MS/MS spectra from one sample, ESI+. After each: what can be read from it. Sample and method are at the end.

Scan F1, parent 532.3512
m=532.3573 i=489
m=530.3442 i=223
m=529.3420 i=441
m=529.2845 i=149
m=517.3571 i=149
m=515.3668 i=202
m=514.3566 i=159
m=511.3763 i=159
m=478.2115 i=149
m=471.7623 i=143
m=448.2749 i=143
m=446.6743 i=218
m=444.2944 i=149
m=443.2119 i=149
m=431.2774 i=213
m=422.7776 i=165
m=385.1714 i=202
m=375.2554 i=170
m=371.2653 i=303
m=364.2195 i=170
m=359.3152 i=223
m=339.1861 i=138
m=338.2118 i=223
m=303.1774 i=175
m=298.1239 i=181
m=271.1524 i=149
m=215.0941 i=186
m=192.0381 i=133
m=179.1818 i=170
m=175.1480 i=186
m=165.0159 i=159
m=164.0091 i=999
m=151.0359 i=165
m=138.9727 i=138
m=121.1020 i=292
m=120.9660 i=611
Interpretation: Best ion formula, uncertain: C29H52NNaO4P+. This ion alone may not settle the call. RT = 9.2 min

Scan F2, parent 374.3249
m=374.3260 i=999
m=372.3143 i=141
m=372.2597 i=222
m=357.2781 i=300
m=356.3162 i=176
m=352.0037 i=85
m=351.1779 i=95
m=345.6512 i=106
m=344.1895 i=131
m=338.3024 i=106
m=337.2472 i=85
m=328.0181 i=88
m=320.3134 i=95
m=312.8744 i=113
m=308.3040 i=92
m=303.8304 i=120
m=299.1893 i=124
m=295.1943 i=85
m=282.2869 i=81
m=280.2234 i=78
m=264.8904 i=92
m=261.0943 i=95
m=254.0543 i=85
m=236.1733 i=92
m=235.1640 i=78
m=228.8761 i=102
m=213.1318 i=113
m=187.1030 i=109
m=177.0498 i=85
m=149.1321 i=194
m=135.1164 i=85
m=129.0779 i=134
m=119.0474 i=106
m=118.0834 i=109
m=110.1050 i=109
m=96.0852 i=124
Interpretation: Neutral losses: 2 H2O to 338.3024. Low-mass fragments fit 149.1321 C11H17+, 135.1164 C10H15+. No confident formula. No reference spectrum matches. RT = 7.3 min

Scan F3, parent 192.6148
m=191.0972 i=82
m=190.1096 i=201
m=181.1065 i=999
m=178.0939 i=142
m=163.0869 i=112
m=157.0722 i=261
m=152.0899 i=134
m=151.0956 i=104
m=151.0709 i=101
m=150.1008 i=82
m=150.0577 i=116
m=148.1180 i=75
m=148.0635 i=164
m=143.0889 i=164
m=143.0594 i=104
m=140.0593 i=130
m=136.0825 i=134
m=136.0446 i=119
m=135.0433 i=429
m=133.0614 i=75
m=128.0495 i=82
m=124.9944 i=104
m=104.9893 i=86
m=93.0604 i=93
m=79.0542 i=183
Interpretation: No confident formula. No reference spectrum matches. RT = 9.7 min

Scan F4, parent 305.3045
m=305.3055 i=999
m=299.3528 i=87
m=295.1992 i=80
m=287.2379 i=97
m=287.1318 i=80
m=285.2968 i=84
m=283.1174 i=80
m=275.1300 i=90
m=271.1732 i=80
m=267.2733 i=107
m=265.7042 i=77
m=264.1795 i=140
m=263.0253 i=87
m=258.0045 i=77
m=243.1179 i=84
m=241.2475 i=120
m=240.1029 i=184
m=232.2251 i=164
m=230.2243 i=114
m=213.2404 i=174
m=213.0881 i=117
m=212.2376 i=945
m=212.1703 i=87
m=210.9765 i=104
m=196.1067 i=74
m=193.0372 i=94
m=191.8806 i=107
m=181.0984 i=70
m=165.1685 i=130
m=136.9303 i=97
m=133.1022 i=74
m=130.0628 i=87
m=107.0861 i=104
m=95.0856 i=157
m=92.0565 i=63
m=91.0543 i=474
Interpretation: Low-mass fragments fit 95.0856 C7H11+, 91.0543 C7H7+. Often a marker: 91.0543 (benzyl or tropylium); isomers are possible. No confident formula. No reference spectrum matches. RT = 7.3 min

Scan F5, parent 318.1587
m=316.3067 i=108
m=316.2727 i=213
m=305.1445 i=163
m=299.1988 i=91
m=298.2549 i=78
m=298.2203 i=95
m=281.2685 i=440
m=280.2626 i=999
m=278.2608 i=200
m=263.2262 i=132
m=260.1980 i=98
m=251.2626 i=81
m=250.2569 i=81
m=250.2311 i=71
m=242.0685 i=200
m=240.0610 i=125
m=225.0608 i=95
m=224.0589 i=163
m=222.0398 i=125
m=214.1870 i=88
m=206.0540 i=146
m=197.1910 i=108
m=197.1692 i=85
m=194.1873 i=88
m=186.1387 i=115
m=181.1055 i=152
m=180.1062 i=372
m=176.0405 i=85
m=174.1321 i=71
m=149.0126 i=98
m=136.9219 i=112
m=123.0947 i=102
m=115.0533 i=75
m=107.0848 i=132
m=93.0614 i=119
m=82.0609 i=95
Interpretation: Low-mass fragments fit 107.0848 C8H11+. No confident formula. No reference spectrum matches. RT = 5.9 min

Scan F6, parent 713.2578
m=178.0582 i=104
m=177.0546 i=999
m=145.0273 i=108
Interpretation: Assigned ions: 177.0546 C10H9O3+, 145.0273 C9H5O2+. Likely formula C40H40O12 ([M+H]+, ion C40H41O12+). Estimated probability 0.81. RT = 7.2 min.
Candidates, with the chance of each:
COc1cc(C=CC(=O)OCCCc2ccc(OC)c3c2C(COC(=O)C=Cc2ccc(O)c(OC)c2)C(c2ccc(O)c(OC)c2)O3)ccc1O as [M+H]+ (0.15)
Boehmenan, COc1cc(C=CC(=O)OCCCc2cc(OC)c3c(c2)C(COC(=O)C=Cc2ccc(O)c(OC)c2)C(c2ccc(O)c(OC)c2)O3)ccc1O as [M+H]+ (0.13)
Erythro-carolignan E, COc1cc(C=CC(=O)OCCCc2ccc(OC(COC(=O)C=Cc3ccc(O)c(OC)c3)C(O)c3ccc(O)c(OC)c3)c(OC)c2)ccc1O as [M+H-H2O]+ (0.04)
something else (0.68)

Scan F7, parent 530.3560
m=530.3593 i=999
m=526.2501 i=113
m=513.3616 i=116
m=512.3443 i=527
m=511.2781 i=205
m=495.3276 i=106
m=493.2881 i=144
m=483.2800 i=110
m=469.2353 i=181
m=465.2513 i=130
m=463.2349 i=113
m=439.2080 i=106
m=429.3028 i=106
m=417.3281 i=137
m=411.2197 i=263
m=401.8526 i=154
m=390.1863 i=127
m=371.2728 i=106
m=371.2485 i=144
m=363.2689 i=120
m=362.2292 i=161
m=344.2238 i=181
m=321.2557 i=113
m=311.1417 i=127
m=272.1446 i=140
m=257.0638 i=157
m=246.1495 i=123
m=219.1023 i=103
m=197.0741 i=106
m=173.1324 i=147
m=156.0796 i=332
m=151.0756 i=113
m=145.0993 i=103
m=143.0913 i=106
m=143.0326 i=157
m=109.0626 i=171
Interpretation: Neutral losses: H2O to 512.3443. Best ion formula, uncertain: C30H48N3O5+. This scan alone may not settle the call. RT = 4.9 min

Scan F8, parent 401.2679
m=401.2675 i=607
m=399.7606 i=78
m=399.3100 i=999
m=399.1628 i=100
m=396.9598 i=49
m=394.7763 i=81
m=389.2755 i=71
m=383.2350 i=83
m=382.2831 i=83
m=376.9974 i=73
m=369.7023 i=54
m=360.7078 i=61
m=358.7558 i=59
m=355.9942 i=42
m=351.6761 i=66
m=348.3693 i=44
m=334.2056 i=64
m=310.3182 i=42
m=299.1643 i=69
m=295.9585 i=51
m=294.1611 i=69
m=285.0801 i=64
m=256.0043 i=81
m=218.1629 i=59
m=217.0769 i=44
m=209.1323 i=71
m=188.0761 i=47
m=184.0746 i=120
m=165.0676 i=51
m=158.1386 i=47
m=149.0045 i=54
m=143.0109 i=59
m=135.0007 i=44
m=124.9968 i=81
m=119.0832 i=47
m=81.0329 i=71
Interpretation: Best ion formula, uncertain: C25H37O4+. This scan alone may not settle the call. Much of the strong signal is not assigned to this ion. RT = 9.1 min

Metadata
Organism: Mus musculus
Acquired on: maXis
Preparation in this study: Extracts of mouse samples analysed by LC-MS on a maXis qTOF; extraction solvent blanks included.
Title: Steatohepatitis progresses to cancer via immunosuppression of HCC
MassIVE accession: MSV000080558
